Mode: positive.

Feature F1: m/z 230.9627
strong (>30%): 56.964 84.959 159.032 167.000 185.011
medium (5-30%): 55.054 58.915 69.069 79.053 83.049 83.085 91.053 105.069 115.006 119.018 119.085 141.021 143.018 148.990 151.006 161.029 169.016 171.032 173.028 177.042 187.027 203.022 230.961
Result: Reads as calcium adduct ion (CaC6H7O5S+). (p = 0.51). Retention time: 360 s.

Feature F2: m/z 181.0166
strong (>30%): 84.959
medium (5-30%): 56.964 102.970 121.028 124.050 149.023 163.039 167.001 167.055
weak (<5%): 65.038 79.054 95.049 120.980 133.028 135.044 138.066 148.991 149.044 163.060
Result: Reads as calcium adduct ion (CaC7H9O3+). (p = 0.84). Retention time: 360 s.

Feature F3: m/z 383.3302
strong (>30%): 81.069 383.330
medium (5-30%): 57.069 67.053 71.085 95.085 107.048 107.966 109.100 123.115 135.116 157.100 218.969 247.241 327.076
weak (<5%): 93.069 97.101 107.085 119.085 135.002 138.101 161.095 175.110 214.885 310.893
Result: Ion formula probably C27H43O+. (p = 0.61). Retention time: 359 s.
Candidates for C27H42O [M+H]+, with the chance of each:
  3,5-cholestadien-7-one, CC(C)CCCC(C)C1CCC2C3C(=O)C=C4C=CCCC4(C)C3CCC12C: 0.04
  CC(C)CCCC(C)C1CCC2C3C(C=O)=C4C=CCCC4(C)C3CCC12C: 0.03
  CC(C)CCCC(C)C1CCC2C3=CC=C4CC(=O)CCC4(C)C3CCC21C: 0.03
  none of these: 0.90

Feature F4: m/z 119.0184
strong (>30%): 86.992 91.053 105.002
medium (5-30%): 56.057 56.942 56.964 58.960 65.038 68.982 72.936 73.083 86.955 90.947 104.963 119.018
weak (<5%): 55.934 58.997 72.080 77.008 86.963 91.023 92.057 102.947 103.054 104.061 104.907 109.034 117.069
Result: Reads as magnesium adduct ion (MgC2H7O4+). (p = 0.87). Retention time: 360 s.

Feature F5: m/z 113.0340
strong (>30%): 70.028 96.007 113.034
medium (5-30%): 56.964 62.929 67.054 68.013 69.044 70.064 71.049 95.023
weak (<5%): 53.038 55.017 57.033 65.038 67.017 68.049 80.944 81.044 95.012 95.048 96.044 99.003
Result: Tentatively Uracil, O=c1cc[nH]c(=O)[nH]1 (C4H4N2O2, [M+H]+). Class: Diazines. (p = 0.60). Retention time: 360 s.
Candidates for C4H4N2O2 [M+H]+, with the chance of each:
  Uracil, O=c1cc[nH]c(=O)[nH]1: 0.60
  none of these: 0.40

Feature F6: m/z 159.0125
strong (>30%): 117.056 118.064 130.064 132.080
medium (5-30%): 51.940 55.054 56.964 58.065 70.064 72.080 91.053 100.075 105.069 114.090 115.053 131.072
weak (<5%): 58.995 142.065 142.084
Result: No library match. No formula scored well. Fragments with one fitting formula: 55.054 C4H7+. Retention time: 361 s.

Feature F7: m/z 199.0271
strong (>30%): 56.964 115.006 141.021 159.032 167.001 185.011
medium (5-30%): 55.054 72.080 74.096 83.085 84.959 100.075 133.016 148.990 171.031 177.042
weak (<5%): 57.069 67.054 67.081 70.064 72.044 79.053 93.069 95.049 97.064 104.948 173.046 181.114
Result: Reads as calcium adduct ion (CaC7H11O4+). (p = 0.63). Retention time: 359 s.

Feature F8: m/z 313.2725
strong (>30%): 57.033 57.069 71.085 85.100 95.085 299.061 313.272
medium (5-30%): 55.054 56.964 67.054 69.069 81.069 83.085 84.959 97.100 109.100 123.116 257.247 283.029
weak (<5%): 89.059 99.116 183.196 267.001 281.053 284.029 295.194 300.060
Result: Peaks explained: 95.085 C7H11+, 85.100 C6H13+, 81.069 C6H9+, 71.085 C5H11+, 57.069 C4H9+, 57.033 C3H5O+. A weak lead: MG 16:0, C19H38O4, [M+H-H2O]+. (p = 0.63). Retention time: 360 s.

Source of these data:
Organism or sample type: Homo sapiens
Instrument: Orbitrap Fusion Lumos
This injection: extract: cold ethanol protein precipitation; group: suite 2 material B; material: plasma (NIST RM 8231 suite); method: C18 HSS T3, positive mode
Dataset: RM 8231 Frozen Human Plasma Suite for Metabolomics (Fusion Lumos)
